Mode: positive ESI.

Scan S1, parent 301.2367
vs (>50%) at m/z 191.1778 [C14H23+]; 209.1889 [C14H25O+ loss of C3H8O3].
s (15-50%) at m/z 95.0831; 121.1021 [C9H13+]; 210.1914; 227.2012 [C14H27O2+ loss of C3H6O2]; 283.2249 [C17H31O3+ loss of H2O]; 284.2300; 301.2379 [C17H33O4+ (precursor)].
m (4-15%) at m/z 192.1806.
A weak lead: MG 14:1, C17H32O4, [M+H]+. Estimated probability 0.50. Eluted at 6.1 min.

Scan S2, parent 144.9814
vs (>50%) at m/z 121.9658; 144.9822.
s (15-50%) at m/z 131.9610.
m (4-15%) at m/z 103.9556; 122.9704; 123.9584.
Reads as inorganic or metal-containing ion. Estimated probability 0.80. Eluted at 6.1 min.

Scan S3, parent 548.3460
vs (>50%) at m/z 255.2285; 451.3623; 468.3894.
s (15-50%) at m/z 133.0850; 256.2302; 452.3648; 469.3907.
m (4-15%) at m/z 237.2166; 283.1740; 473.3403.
Best ion formula, uncertain: C24H54NO10S+. This scan alone may not settle the call. Eluted at 6.1 min.

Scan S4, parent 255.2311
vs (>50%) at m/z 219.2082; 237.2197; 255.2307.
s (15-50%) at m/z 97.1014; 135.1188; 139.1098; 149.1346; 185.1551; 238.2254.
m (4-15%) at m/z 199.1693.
Ion formula C16H31O2+; adduct and structure open. This scan alone may not settle the call. Eluted at 6.1 min.

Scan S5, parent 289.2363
vs (>50%) at m/z 197.1879; 271.2260 [C16H31O3+ loss of H2O].
s (15-50%) at m/z 95.0842 [C7H11+]; 179.1802 [C13H23+].
m (4-15%) at m/z 97.0997 [C7H13+]; 109.1000 [C8H13+]; 123.1181; 215.1988 [C13H27O2+ loss of C3H6O2]; 272.2235; 289.2364 [C16H33O4+ (precursor)].
A weak lead: MG 13:0, C16H32O4, [M+H]+. Estimated probability 0.60. Eluted at 6.1 min.

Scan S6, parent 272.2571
vs (>50%) at m/z 240.2305 [C15H30NO+ loss of CH4O]; 272.2581 [C16H34NO2+ (precursor)].
m (4-15%) at m/z 90.0900 [C4H12NO+]; 241.2368.
w (<4%) at m/z 235.2025.
Likely formula C16H33NO2 ([M+H]+, ion C16H34NO2+). This scan alone may not settle the call. Estimated probability 0.83. Eluted at 6.1 min.

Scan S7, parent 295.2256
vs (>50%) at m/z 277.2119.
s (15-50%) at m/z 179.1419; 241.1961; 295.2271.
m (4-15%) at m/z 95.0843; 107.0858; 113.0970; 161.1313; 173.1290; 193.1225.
Ion formula C18H31O3+; adduct and structure open. Eluted at 6.1 min.

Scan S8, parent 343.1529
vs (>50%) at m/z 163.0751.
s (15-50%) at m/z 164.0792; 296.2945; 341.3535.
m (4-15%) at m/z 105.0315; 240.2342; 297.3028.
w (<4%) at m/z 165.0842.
Di(propylene glycol) dibenzoate, CC(COCC(C)OC(=O)c1ccccc1)OC(=O)c1ccccc1 or a close isomer (C20H22O5, [M+H]+). Eluted at 6.1 min.

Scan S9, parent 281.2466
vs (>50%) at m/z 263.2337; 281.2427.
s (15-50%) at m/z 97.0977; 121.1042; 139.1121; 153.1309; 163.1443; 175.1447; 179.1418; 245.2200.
Not annotated. Eluted at 6.2 min.

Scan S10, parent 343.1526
vs (>50%) at m/z 163.0743 [C10H11O2+].
s (15-50%) at m/z 296.2932; 299.2015; 341.3495.
m (4-15%) at m/z 105.0341 [C7H5O+]; 164.0808; 240.2336; 297.2964; 341.2626.
w (<4%) at m/z 282.2853.
Likely Di(propylene glycol) dibenzoate, CC(COCC(C)OC(=O)c1ccccc1)OC(=O)c1ccccc1 or a close isomer (C20H22O5, [M+H]+). Likely class: Benzene and substituted derivatives. Estimated probability 0.89. Eluted at 6.2 min.
Structure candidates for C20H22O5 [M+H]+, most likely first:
- Di(propylene glycol) dibenzoate, CC(COCC(C)OC(=O)c1ccccc1)OC(=O)c1ccccc1 (43%)
- 2-(2-benzoyloxypropoxy)propyl benzoate, CC(COC(=O)c1ccccc1)OCC(C)OC(=O)c1ccccc1 (17%)
- 2-(1-benzoyloxypropan-2-yloxy)propyl benzoate, CC(COC(=O)c1ccccc1)OC(C)COC(=O)c1ccccc1 (10%)
- 3-(3-benzoyloxypropoxy)propyl benzoate, O=C(OCCCOCCCOC(=O)c1ccccc1)c1ccccc1 (7%)
- not listed (23%)

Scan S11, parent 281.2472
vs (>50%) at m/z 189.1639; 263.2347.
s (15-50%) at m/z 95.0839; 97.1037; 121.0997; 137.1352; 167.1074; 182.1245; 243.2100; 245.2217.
Ion formula C18H33O2+; adduct and structure open. Eluted at 6.2 min.

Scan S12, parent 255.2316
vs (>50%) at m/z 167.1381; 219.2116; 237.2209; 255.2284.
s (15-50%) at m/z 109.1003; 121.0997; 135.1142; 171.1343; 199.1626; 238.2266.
Neutral losses: H2O to 237.2209, 2 H2O to 219.2116. Eluted at 6.2 min.

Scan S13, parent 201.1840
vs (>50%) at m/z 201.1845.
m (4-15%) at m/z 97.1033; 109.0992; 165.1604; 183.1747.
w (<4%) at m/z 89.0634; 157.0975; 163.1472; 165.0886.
Ion formula C12H25O2+; adduct and structure open. Eluted at 6.2 min.

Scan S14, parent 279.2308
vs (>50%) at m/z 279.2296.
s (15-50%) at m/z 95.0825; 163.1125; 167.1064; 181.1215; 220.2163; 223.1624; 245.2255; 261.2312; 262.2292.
Best ion formula, uncertain: C18H31O2+. Eluted at 6.2 min.

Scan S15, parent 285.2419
vs (>50%) at m/z 267.2335 [C17H31O2+ loss of H2O].
s (15-50%) at m/z 97.1003 [C7H13+]; 231.2135; 243.2311 [C15H31O2+ loss of C2H2O]; 249.2197 [C17H29O+ loss of 2 H2O]; 285.2442 [C17H33O3+ (precursor)].
m (4-15%) at m/z 127.1103 [C8H15O+]; 169.1211 [C10H17O2+]; 194.1566; 268.2348.
Likely formula C17H32O3 ([M+H]+, ion C17H33O3+). Estimated probability 0.87. Eluted at 6.2 min.
Structure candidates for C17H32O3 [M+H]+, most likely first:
- 16-Oxoheptadecanoic acid, CC(=O)CCCCCCCCCCCCCCC(=O)O (5%)
- 9-Keto heptadecylic acid, CCCCCCCCC(=O)CCCCCCCC(=O)O (4%)
- 4-oxoheptadecanoic acid, CCCCCCCCCCCCCC(=O)CCC(=O)O (3%)
- not listed (88%)

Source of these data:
Organism: Homo sapiens
Mass spectrometer: maXis
Study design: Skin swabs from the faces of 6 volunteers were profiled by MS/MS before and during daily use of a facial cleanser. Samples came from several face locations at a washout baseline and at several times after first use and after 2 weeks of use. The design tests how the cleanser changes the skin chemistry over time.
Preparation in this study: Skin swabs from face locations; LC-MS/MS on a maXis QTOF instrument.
Time: day 14, 88 hours after use
Treatment: Colgate facial cleanser
Material: facial skin swab
Dataset: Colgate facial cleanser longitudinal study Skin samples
Tags: Facial cleanser, skin, temporal
Repository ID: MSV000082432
